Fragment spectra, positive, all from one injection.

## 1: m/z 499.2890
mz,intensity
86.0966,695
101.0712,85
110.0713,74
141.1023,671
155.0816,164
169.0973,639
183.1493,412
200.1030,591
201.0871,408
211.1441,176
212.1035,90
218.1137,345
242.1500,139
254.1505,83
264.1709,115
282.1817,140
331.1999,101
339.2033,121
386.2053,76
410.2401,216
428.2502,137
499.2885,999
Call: Likely formula C22H38N6O7 ([M+H]+, ion C22H39N6O7+). Likely class: Polypeptides. Confidence 0.87. RT = 1.0 min.
Ranked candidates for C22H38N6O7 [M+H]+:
0.13 CC(C)CC(NC(=O)C1CCCN1C(=O)C(C)N)C(=O)NC(CCC(N)=O)C(=O)NC(C)C(=O)O (in silico)
0.87 none of these
Annotated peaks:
86.0966: C5H12N+
101.0712: C4H9N2O+
110.0713: C5H8N3+
141.1023: C7H13N2O+
155.0816: C7H11N2O2+
169.0973: C8H13N2O2+
183.1493: C10H19N2O+
200.1030: C8H14N3O3+
201.0871: C8H13N2O4+
211.1441: C11H19N2O2+
212.1035: C9H14N3O3+
218.1137: C8H16N3O4+
242.1500: C11H20N3O3+
254.1505: C12H20N3O3+
264.1709: C14H22N3O2+
282.1817: C14H24N3O3+
339.2033: C16H27N4O4+ (C6H12N2O3 lost)
410.2401: C19H32N5O5+ (C3H7NO2 lost)
428.2502: C19H34N5O6+ (C3H5NO lost)
499.2885: precursor

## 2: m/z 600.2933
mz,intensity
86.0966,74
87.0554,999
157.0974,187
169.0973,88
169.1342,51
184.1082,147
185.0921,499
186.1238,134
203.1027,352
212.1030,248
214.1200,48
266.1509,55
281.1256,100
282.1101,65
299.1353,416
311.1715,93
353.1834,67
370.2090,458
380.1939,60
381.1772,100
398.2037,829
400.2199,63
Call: Fragments with one fitting formula: 169.1342 C9H17N2O+, 157.0974 C7H13N2O2+, 87.0554 C3H7N2O+, 86.0966 C5H12N+. RT = 1.0 min

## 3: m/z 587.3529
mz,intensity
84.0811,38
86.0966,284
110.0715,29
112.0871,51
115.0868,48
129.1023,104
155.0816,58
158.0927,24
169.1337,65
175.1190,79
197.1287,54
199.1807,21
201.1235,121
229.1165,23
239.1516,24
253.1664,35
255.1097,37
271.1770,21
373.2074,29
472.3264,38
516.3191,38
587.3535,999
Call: Fragments with one fitting formula: 155.0816 C7H11N2O2+, 115.0868 C5H11N2O+, 112.0871 C5H10N3+, 86.0966 C5H12N+, 84.0811 C5H10N+. RT = 1.0 min

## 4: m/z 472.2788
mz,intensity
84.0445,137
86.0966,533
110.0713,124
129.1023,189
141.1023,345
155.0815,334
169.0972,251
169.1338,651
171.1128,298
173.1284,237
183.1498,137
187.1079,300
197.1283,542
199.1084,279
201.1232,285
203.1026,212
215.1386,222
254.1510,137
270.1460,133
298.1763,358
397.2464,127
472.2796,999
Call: Precursor loses C2H5NO2 to 397.2464. Fragments with one fitting formula: 169.1338 C9H17N2O+, 110.0713 C5H8N3+, 86.0966 C5H12N+, 84.0445 C4H6NO+. RT = 1.0 min

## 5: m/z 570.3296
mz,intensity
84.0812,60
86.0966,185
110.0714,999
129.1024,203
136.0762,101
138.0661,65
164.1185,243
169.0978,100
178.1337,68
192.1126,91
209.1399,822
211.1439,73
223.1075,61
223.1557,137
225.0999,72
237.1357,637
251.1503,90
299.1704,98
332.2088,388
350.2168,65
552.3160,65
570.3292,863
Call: Fragments with one fitting formula: 138.0661 C6H8N3O+, 136.0762 C8H10NO+, 129.1024 C6H13N2O+, 110.0714 C5H8N3+, 86.0966 C5H12N+, 84.0812 C5H10N+. Candidate ion formulas, none certain: C30H44N5O6+ (100% of fragment height). RT = 1.0 min

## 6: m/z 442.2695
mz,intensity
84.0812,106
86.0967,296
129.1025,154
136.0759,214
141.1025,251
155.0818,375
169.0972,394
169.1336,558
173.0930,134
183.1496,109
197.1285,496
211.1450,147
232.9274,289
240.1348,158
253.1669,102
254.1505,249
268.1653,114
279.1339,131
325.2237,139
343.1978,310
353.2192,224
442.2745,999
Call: Fragments with one fitting formula: 155.0818 C7H11N2O2+, 141.1025 C7H13N2O+, 136.0759 C8H10NO+, 129.1025 C6H13N2O+, 86.0967 C5H12N+, 84.0812 C5H10N+. RT = 1.0 min

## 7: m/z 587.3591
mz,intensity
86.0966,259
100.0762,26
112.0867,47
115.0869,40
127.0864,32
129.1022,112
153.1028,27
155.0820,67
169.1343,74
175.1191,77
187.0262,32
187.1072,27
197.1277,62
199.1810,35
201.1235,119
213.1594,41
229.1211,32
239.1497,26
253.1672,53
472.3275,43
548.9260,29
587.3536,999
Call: Fragments with one fitting formula: 169.1343 C9H17N2O+, 155.0820 C7H11N2O2+, 153.1028 C8H13N2O+, 115.0869 C5H11N2O+, 112.0867 C5H10N3+, 100.0762 C5H10NO+, 86.0966 C5H12N+. RT = 1.0 min

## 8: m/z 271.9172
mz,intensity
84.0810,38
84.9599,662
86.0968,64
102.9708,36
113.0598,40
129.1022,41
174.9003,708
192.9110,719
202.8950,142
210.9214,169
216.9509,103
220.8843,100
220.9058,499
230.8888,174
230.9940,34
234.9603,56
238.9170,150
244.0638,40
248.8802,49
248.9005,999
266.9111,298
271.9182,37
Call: Reads as inorganic or metal-containing ion. Confidence 0.80. RT = 1.0 min

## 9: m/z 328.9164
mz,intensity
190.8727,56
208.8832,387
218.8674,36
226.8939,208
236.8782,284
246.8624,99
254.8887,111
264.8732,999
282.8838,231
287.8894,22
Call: Reads as inorganic or metal-containing ion. Confidence 0.80. RT = 1.0 min

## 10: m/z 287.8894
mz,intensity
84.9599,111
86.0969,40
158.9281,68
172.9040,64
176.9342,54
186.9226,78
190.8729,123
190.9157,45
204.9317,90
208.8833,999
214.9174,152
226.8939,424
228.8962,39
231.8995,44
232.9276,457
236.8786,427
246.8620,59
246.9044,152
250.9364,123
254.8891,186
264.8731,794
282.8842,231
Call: Reads as inorganic or metal-containing ion. Confidence 0.80. RT = 1.0 min

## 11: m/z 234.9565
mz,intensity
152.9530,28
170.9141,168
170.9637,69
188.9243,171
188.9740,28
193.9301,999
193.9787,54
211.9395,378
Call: Reads as inorganic or metal-containing ion. Confidence 0.80. RT = 1.1 min

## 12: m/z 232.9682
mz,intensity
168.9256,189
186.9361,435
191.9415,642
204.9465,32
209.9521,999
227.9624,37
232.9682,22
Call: Reads as inorganic or metal-containing ion. Confidence 0.80. RT = 1.2 min

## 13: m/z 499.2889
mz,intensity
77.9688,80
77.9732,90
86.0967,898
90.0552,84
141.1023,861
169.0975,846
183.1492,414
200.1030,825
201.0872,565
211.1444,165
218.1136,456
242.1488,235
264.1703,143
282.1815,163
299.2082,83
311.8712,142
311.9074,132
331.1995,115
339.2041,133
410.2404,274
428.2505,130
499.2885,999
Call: Likely formula C22H38N6O7 ([M+H]+, ion C22H39N6O7+). Likely class: Polypeptides. Confidence 0.86. RT = 3.3 min.
Ranked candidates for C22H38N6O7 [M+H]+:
0.13 CC(C)CC(NC(=O)C1CCCN1C(=O)C(C)N)C(=O)NC(CCC(N)=O)C(=O)NC(C)C(=O)O (in silico)
0.87 none of these
Annotated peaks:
86.0967: C5H12N+
90.0552: C3H8NO2+
141.1023: C7H13N2O+
169.0975: C8H13N2O2+
183.1492: C10H19N2O+
200.1030: C8H14N3O3+
201.0872: C8H13N2O4+
211.1444: C11H19N2O2+
218.1136: C8H16N3O4+
242.1488: C9H18N6O2+•
264.1703: C14H22N3O2+
282.1815: C14H24N3O3+
299.2082: C14H27N4O3+
339.2041: C16H27N4O4+ (C6H12N2O3 lost)
410.2404: C19H32N5O5+ (C3H7NO2 lost)
428.2505: C19H34N5O6+ (C3H5NO lost)
499.2885: precursor

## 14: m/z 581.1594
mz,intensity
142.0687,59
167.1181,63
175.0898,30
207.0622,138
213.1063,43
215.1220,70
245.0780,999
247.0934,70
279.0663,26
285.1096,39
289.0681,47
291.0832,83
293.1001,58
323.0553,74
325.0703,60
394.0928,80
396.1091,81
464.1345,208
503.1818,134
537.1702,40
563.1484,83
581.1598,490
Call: Fragments with one fitting formula: 167.1181 C9H15N2O+. Candidate ion formulas, none certain: C29H29N2O9S+ (100% of fragment height). RT = 3.8 min

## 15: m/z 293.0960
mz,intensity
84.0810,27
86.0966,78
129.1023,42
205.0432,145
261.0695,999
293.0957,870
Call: Ion formula probably C14H17N2O3S+. Confidence 0.78. RT = 4.0 min.
Ranked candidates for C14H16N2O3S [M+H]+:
0.25 COC(=O)C(C)Sc1nccn1-c1cccc(OC)c1
0.04 COC(=O)C(C)Sc1nccn1-c1ccc(OC)cc1
0.71 none of these
Annotated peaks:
86.0966: C5H12N+
129.1023: C6H13N2O+ (C8H4O2S lost)
205.0432: C10H9N2OS+ (C4H8O2 lost)
261.0695: C13H13N2O2S+ (CH4O lost)
293.0957: precursor

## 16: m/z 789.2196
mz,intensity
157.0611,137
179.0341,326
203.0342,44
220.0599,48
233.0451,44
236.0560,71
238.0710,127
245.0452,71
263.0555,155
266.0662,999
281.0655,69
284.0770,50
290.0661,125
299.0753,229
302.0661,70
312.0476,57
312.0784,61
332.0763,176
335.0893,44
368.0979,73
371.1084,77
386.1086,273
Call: Likely formula C32H40N2O21 ([M+H]+, ion C32H41N2O21+). Confidence 0.79. RT = 4.0 min.
Ranked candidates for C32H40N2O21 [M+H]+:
0.47 O=C(NC(COC(=O)C(CO)NC(=O)c1cc(C2OC(CO)C(O)C(O)C2O)cc(O)c1O)C(=O)O)c1cc(C2OC(CO)C(O)C(O)C2O)cc(O)c1O
0.53 none of these
Annotated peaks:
157.0611: C6H9N2O3+
179.0341: C9H7O4+
203.0342: C11H7O4+
220.0599: C11H10NO4+
233.0451: C12H9O5+
236.0560: C11H10NO5+
238.0710: C11H12NO5+
245.0452: C13H9O5+
263.0555: C13H11O6+
266.0662: C12H12NO6+
281.0655: C13H13O7+
284.0770: C12H14NO7+
290.0661: C14H12NO6+
299.0753: C13H15O8+
302.0661: C15H12NO6+
332.0763: C16H14NO7+
335.0893: C15H15N2O7+
368.0979: C16H18NO9+
386.1086: C16H20NO10+

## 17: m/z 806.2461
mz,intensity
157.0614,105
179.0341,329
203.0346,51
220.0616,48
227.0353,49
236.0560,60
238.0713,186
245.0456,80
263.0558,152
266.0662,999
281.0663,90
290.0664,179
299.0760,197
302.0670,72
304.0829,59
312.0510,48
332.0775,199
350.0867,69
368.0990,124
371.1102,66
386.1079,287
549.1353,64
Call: Ion formula probably C32H44N3O21+. Confidence 0.69. RT = 4.0 min.
Ranked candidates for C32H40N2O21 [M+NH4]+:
0.43 O=C(NC(COC(=O)C(CO)NC(=O)c1cc(C2OC(CO)C(O)C(O)C2O)cc(O)c1O)C(=O)O)c1cc(C2OC(CO)C(O)C(O)C2O)cc(O)c1O
0.57 none of these
Annotated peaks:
157.0614: C6H9N2O3+
179.0341: C9H7O4+
203.0346: C11H7O4+
220.0616: C11H10NO4+
227.0353: C13H7O4+
236.0560: C11H10NO5+
238.0713: C11H12NO5+
245.0456: C13H9O5+
263.0558: C13H11O6+
266.0662: C12H12NO6+
281.0663: C13H13O7+
290.0664: C14H12NO6+
299.0760: C13H15O8+
302.0670: C15H12NO6+
304.0829: C15H14NO6+
332.0775: C16H14NO7+
350.0867: C16H16NO8+
368.0990: C16H18NO9+
371.1102: C15H19N2O9+
386.1079: C16H20NO10+
549.1353: C24H25N2O13+

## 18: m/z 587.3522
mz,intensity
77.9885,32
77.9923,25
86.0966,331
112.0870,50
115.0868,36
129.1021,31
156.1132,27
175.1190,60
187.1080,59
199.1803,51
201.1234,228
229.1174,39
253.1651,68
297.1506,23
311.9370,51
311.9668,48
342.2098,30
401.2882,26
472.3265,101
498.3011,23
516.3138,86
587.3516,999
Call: Fragments with one fitting formula: 156.1132 C7H14N3O+, 115.0868 C5H11N2O+, 112.0870 C5H10N3+, 86.0966 C5H12N+. RT = 4.0 min

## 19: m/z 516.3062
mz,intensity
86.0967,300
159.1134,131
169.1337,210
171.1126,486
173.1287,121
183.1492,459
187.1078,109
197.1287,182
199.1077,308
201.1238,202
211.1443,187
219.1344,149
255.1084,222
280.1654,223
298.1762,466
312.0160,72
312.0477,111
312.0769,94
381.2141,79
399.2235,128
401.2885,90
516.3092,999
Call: Fragments with one fitting formula: 86.0967 C5H12N+. RT = 4.1 min

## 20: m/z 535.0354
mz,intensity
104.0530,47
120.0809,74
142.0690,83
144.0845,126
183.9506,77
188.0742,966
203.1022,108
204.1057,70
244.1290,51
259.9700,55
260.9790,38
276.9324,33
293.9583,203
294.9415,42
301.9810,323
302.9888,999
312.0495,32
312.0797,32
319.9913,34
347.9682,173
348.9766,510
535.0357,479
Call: Fragments with one fitting formula: 120.0809 C8H10N+. Candidate ion formulas, none certain: C14H19N2O18S+ (93% of fragment height). RT = 4.1 min

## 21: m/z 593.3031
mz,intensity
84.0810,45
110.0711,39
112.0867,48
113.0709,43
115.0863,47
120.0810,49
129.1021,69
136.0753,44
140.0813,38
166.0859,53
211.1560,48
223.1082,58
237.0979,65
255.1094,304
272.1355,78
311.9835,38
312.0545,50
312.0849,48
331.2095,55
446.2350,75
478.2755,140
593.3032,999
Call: Candidate ion formulas, none certain: C25H45N4O12+ (100% of fragment height). Assuming C25H45N4O12+: assigned ions: 478.2755 C21H40N3O9+, 446.2350 C16H36N3O11+, 272.1355 C9H22NO8+, 255.1094 C10H15N4O4+, 223.1082 C11H15N2O3+, 211.1560 C10H19N4O+, 166.0859 C9H12NO2+, 140.0813 C6H10N3O+, 136.0753 C8H10NO+, 129.1021 C6H13N2O+, 120.0810 C8H10N+, 115.0863 C5H11N2O+, 113.0709 C5H9N2O+, 112.0867 C5H10N3+, 110.0711 C5H8N3+, 84.0810 C5H10N+. RT = 4.1 min

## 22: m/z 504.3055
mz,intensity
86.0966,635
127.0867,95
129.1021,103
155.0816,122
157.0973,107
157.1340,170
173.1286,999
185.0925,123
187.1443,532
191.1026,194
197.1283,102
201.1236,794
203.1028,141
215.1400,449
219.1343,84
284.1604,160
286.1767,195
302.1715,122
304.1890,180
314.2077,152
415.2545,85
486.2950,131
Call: Ion formula probably C22H42N5O8+. Another ion of the same compound would help confirm this. Confidence 0.57. RT = 4.2 min.
Annotated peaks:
86.0966: C5H12N+
127.0867: C6H11N2O+
129.1021: C6H13N2O+
155.0816: C7H11N2O2+
157.0973: C7H13N2O2+
157.1340: C8H17N2O+
173.1286: C8H17N2O2+
185.0925: C8H13N2O3+
187.1443: C9H19N2O2+
191.1026: C7H15N2O4+
197.1283: C10H17N2O2+
201.1236: C9H17N2O3+
203.1028: C8H15N2O4+
215.1400: C10H19N2O3+
219.1343: C9H19N2O4+
284.1604: C13H22N3O4+
286.1767: C13H24N3O4+
302.1715: C13H24N3O5+
314.2077: C15H28N3O4+ (C7H14N2O4 lost)
415.2545: C19H35N4O6+ (C3H7NO2 lost)
486.2950: C22H40N5O7+ (H2O lost)

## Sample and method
Source: Escherichia coli
MS platform: Q Exactive
Study design: Benchmarking of a chelomics approach (post-column metal infusion to detect metal-binding compounds) against native metabolomics. Tested on E. coli Nissle culture extracts with domoic acid and on purified siderophore and domoic acid standards.
Method: chelomics
Strain: Nissle
Material: culture extract
Treatment: domoic acid
Dataset: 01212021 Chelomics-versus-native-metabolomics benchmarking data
